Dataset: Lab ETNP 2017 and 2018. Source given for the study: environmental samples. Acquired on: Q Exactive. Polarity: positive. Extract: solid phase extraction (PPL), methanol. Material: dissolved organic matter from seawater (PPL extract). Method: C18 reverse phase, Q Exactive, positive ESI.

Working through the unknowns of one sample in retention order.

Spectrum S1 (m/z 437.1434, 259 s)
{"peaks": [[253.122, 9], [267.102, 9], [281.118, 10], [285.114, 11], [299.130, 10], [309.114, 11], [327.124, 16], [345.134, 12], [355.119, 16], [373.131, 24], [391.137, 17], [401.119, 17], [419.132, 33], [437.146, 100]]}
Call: Ion formula probably C21H25O10+. A better scan would help confirm this.

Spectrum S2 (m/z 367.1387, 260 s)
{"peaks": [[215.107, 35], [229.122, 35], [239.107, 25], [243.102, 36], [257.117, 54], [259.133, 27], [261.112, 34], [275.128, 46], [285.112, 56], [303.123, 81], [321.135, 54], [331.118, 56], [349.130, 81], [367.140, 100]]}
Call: The ion is C18H23O8+.
Annotated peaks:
  367.140 = precursor
  331.118 = C18H19O6+
  303.123 = C17H19O5+
  285.112 = C17H17O4+
  275.128 = C16H19O4+
  261.112 = C15H17O4+
  259.133 = C16H19O3+
  257.117 = C16H17O3+
  243.102 = C15H15O3+
  239.107 = C16H15O2+
  229.122 = C15H17O2+
  215.107 = C14H15O2+

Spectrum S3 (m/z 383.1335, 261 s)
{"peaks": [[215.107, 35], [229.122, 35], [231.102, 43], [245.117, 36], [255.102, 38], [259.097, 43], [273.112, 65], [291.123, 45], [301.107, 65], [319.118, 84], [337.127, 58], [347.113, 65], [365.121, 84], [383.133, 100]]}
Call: C18H23O9+; most likely C18H22O9 as [M+H]+. No structure assigned.
Annotated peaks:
  383.133 = precursor
  347.113 = C18H19O7+
  337.127 = C17H21O7+
  319.118 = C17H19O6+
  301.107 = C17H17O5+
  291.123 = C16H19O5+
  273.112 = C16H17O4+
  259.097 = C15H15O4+
  255.102 = C16H15O3+
  245.117 = C15H17O3+
  231.102 = C14H15O3+
  229.122 = C15H17O2+
  215.107 = C14H15O2+

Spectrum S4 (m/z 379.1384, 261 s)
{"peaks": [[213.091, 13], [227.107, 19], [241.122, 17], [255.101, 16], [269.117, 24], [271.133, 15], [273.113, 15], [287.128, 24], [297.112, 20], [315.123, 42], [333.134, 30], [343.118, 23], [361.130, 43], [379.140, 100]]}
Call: C19H23O8+; most likely C19H22O8 as [M+H]+. No structure assigned.
Annotated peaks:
  379.140 = precursor
  343.118 = C19H19O6+
  333.134 = C18H21O6+
  315.123 = C18H19O5+
  297.112 = C18H17O4+
  287.128 = C17H19O4+
  273.113 = C16H17O4+
  271.133 = C17H19O3+
  269.117 = C17H17O3+
  255.101 = C16H15O3+
  241.122 = C16H17O2+
  227.107 = C15H15O2+
  213.091 = C14H13O2+

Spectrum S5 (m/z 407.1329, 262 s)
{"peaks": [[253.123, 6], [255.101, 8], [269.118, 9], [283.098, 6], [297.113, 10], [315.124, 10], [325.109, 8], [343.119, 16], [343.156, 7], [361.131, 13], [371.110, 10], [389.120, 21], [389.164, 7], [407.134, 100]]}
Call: Reads as calcium adduct ion (CaC18H27N2O4S+).

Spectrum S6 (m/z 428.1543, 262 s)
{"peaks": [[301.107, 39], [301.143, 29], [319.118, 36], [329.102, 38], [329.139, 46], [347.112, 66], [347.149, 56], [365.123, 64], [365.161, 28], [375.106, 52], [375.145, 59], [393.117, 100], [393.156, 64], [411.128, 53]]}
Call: C19H26NO10+; most likely C19H22O10 as [M+NH4]+. No structure assigned.
Annotated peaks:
  411.128 = C19H23O10+
  393.117 = C19H21O9+
  365.123 = C18H21O8+
  347.112 = C18H19O7+
  329.102 = C18H17O6+
  319.118 = C17H19O6+
  301.143 = C18H21O4+
  301.107 = C17H17O5+

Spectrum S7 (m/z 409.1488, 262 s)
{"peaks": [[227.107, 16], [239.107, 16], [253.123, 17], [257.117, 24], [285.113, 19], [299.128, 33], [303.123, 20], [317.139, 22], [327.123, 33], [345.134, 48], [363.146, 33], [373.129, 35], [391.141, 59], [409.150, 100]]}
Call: The ion is C20H25O9+.
Annotated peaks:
  409.150 = precursor
  373.129 = C20H21O7+
  345.134 = C19H21O6+
  327.123 = C19H19O5+
  317.139 = C18H21O5+
  303.123 = C17H19O5+
  299.128 = C18H19O4+
  285.113 = C17H17O4+
  257.117 = C16H17O3+
  253.123 = C17H17O2+
  239.107 = C16H15O2+
  227.107 = C15H15O2+

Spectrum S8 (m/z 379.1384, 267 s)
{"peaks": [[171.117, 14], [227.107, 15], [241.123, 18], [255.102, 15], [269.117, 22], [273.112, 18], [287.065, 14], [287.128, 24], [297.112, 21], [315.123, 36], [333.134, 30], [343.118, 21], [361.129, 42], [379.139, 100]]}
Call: The ion is C19H23O8+.
Annotated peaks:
  379.139 = precursor
  343.118 = C19H19O6+
  315.123 = C18H19O5+
  297.112 = C18H17O4+
  287.128 = C17H19O4+
  273.112 = C16H17O4+
  269.117 = C17H17O3+
  255.102 = C16H15O3+
  241.123 = C16H17O2+
  227.107 = C15H15O2+
  171.117 = C13H15+
